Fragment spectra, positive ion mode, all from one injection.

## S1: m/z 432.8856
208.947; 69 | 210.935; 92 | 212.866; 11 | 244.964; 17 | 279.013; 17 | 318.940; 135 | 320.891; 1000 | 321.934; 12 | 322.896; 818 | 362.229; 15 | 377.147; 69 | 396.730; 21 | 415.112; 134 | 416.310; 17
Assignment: Reads as inorganic or metal-containing ion. Retention 448 s.

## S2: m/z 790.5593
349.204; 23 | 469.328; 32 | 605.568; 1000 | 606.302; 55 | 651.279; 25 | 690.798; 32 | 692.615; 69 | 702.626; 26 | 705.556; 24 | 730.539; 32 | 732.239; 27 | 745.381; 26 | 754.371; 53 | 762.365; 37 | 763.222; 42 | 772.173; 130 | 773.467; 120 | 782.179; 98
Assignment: Best ion formula, uncertain: C42H81NO10P+. Likely class: Glycerophospholipids. Retention 444 s.

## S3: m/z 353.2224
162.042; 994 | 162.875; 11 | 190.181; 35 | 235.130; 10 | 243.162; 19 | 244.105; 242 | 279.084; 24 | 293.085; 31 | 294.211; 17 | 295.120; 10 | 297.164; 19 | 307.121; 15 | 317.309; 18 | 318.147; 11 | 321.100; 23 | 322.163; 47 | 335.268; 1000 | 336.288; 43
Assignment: The ion is C22H29N2O2+. This scan alone may not settle the call. Some main peaks are unassigned, so the spectrum may be mixed. Retention 438 s.

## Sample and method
Species: Homo sapiens
MS platform: LTQ Orbitrap Velos
Run details: extract: MPLEx chloroform/methanol, organic phase (lipids); material: cultured lung cells, lipid extract; strain: Calu-3; method: lipidomics LC-MS/MS, positive mode, C18 column, LTQ Orbitrap Velos; treatment: mock infection; time: 7 h
Title: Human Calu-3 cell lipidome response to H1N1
Keywords: omics, lipidomics, H7N9
